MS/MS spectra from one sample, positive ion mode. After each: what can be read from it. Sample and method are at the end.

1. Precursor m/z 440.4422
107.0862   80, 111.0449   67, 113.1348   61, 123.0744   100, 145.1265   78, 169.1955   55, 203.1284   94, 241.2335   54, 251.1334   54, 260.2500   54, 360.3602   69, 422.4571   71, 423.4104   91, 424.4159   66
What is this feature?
Ion formula probably C28H58NO2+. A better scan would help confirm this. Retention 587 s.

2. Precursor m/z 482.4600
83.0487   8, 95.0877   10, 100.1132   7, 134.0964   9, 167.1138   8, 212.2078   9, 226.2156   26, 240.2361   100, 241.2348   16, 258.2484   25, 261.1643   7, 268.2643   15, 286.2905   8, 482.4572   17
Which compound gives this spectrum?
Ion formula probably C30H60NO3+. A better scan would help confirm this. Some main peaks are unassigned, so the spectrum may be mixed. Retention 573 s.

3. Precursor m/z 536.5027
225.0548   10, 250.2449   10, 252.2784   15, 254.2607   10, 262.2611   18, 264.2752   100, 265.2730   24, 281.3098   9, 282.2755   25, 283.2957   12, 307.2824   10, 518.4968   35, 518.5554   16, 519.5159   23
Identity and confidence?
The ion is C34H66NO3+. Some main peaks are unassigned, so the spectrum may be mixed. Retention 574 s.

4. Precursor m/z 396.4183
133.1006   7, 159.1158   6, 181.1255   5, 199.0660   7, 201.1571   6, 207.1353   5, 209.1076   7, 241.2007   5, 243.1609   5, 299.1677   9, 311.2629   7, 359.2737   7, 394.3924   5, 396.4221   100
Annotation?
Ion formula probably C26H54NO+. A better scan would help confirm this. Retention 567 s.

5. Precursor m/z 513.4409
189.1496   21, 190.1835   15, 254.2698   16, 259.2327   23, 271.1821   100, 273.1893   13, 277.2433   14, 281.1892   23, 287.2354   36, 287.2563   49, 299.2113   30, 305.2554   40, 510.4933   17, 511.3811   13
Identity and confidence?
Unassigned. Retention 583 s.

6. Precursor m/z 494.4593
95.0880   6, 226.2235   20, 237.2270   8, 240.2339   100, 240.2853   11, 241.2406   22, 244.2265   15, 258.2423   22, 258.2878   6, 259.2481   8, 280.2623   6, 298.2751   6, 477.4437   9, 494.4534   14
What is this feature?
Ion formula probably C31H60NO3+. A better scan would help confirm this. Confidence 0.76. Retention 568 s.
Peak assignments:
  240.2339 C15H30NO+
  244.2265 C14H30NO2+
  258.2423 C15H32NO2+
  280.2623 C18H34NO+
  298.2751 C18H36NO2+
  494.4534 C31H60NO3+ (precursor)

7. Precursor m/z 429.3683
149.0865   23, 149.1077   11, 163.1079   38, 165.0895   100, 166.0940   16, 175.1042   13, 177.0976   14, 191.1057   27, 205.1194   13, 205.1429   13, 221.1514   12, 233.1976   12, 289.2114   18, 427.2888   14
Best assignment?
Candidate ion formulas, none certain: C24H49N2O4+, score 0.22. Retention 586 s.

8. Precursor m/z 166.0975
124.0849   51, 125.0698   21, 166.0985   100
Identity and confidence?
Ion formula probably C8H12N3O+. A better scan would help confirm this. Retention 593 s.

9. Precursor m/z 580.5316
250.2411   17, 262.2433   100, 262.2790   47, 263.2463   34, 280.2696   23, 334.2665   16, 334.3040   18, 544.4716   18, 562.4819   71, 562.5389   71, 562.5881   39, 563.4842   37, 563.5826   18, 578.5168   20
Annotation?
Ion formula probably C36H70NO4+. A better scan would help confirm this. Some main peaks are unassigned, so the spectrum may be mixed. Retention 592 s.

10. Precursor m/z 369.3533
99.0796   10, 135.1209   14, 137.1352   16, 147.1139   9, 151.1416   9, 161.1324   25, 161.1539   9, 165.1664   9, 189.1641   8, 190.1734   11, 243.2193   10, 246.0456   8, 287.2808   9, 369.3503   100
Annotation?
The ion is C27H45+. A better scan would help confirm this. Retention 576 s.

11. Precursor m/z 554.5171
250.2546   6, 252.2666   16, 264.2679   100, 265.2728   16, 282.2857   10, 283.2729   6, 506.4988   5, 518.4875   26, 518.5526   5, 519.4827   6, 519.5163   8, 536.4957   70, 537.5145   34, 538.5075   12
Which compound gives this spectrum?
C34H68NO4+; most likely C34H67NO4 as [M+H]+. No structure assigned. A better scan would help confirm this. Confidence 0.92. Retention 575 s.
Peak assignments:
  250.2546 C17H32N+
  252.2666 C17H34N+
  264.2679 C18H34N+

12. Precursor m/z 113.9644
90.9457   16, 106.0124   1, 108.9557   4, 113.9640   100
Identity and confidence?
Reads as iron adduct ion (FeC2H4NO+). A better scan would help confirm this. Confidence 0.94. Retention 601 s.

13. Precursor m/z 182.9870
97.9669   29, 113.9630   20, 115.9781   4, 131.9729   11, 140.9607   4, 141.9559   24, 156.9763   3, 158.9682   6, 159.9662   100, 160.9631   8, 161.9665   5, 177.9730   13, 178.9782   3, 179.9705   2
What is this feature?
Reads as inorganic or metal-containing ion. Confidence 0.80. Retention 599 s.

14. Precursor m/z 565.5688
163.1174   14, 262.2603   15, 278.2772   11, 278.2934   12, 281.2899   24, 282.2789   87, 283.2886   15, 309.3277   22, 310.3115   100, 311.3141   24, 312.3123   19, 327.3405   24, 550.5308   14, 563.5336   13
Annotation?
Candidate ion formulas, none certain: C36H73N2O2+, score 0.10. Retention 588 s.

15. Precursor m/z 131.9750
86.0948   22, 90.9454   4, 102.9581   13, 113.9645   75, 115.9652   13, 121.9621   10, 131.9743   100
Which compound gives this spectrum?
Reads as iron adduct ion (FeC2H6NO2+). A better scan would help confirm this. Confidence 0.90. Retention 601 s.

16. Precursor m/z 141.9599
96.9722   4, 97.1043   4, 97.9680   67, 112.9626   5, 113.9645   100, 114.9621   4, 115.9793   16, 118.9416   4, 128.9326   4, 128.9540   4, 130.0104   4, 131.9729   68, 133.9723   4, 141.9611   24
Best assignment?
Reads as inorganic or metal-containing ion. Confidence 0.80. Retention 600 s.

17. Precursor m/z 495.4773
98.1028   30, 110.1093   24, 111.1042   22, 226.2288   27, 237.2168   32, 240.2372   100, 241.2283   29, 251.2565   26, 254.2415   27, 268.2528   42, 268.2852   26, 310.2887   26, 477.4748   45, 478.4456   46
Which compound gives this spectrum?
Ion formula probably C32H63O3+. A better scan would help confirm this. Some main peaks are unassigned, so the spectrum may be mixed. Retention 589 s.

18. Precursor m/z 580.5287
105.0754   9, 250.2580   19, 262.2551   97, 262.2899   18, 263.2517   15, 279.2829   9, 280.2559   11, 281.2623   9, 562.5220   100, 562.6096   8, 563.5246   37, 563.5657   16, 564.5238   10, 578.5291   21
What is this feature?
Probably Cer 36:2;O3, C36H69NO4, as [M+H]+. Retention 591 s.

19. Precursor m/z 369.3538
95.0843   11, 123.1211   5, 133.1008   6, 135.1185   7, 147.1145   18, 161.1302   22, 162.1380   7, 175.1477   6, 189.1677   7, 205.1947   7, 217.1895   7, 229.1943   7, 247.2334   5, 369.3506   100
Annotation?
The ion is C27H45+. A better scan would help confirm this. Retention 578 s.

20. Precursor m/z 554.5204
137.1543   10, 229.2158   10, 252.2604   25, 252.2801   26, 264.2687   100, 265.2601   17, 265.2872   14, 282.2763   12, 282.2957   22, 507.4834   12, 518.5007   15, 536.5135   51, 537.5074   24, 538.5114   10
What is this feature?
Mass differences fit H2O to 536.5135, 2 H2O to 518.5007. Retention 570 s.

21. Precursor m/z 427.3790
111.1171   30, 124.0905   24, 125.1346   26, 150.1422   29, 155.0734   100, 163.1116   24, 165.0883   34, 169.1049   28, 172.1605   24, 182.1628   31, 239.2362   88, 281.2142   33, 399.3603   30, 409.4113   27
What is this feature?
By mass alone: 111.1171 C8H15+. Retention 564 s.

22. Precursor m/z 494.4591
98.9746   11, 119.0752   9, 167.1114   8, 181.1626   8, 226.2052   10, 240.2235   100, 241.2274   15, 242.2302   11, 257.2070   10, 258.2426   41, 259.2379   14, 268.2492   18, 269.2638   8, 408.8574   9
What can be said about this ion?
Ion formula probably C31H60NO3+. A better scan would help confirm this. Some main peaks are unassigned, so the spectrum may be mixed. Retention 567 s.

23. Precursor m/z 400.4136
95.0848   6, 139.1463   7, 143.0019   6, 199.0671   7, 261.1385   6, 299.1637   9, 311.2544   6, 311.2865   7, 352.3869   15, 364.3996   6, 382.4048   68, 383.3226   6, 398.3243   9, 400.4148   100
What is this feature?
Ion formula probably C25H54NO2+. Confidence 0.77. Retention 588 s.
Peak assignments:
  95.0848 C7H11+
  382.4048 C25H52NO+ loss of H2O
  400.4148 C25H54NO2+ (precursor)

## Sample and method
Sample origin: Homo sapiens
Instrument: maXis
Preparation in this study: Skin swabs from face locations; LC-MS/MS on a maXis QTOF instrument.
Sample: material: facial skin swab; treatment: Colgate facial cleanser; time: day 1, 8 hours after first use
Data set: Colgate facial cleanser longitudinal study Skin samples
